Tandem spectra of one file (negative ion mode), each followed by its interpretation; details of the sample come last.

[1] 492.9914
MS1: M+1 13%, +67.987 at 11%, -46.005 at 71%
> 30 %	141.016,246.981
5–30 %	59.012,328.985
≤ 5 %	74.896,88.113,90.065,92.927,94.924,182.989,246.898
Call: Likely inorganic or metal-containing ion. Eluted at 0.4 min.

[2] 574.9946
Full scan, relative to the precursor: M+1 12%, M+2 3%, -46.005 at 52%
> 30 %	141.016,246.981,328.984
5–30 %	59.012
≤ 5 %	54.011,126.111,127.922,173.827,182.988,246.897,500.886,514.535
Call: Likely inorganic or metal-containing ion. Eluted at 0.4 min.

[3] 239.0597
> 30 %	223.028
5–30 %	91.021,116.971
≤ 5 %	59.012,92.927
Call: Tentative formulas, best first: C11H12ClN2O2-, score 0.83; C8H15O6S-, score 0.13. If right, neutral C11H13ClN2O2, [M-H]-. Eluted at 0.4 min.

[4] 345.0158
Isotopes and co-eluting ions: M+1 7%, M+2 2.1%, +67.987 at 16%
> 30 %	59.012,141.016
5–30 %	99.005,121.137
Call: Probably not a sample metabolite as such: salt cluster ion, C8H13O9Na4-. Eluted at 0.5 min.

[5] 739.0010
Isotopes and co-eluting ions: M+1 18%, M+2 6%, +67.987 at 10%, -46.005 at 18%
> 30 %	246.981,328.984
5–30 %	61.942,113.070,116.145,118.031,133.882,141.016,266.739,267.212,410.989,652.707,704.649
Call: Probably not a sample metabolite as such: salt cluster ion, C14H23N2O21Na8-. Eluted at 0.4 min.

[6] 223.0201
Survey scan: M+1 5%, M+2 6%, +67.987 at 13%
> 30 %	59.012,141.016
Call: Probably not a sample metabolite as such: salt cluster ion, C6H9O6Na2-. Eluted at 0.3 min.

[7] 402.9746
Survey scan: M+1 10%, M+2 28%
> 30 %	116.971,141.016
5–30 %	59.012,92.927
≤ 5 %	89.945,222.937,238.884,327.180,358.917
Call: Likely inorganic or metal-containing ion. Eluted at 0.4 min.

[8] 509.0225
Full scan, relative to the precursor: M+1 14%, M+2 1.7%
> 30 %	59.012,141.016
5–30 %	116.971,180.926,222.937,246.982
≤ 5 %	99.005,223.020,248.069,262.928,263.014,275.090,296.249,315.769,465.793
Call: Probably not a sample metabolite as such: salt cluster ion, C12H19O13Na6-. Eluted at 0.4 min.

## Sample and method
Organism or sample type: Homo sapiens
Acquired on: Thermo Scientific Q Exactive Orbitrap
Method: lipidomics negative mode
Material: cerebrospinal fluid
Time: 1 month after transplantation
Treatment: intracerebroventricular transplantation of allogeneic neural stem cells
Clinical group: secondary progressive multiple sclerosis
Sample metadata: time group: FU1
Data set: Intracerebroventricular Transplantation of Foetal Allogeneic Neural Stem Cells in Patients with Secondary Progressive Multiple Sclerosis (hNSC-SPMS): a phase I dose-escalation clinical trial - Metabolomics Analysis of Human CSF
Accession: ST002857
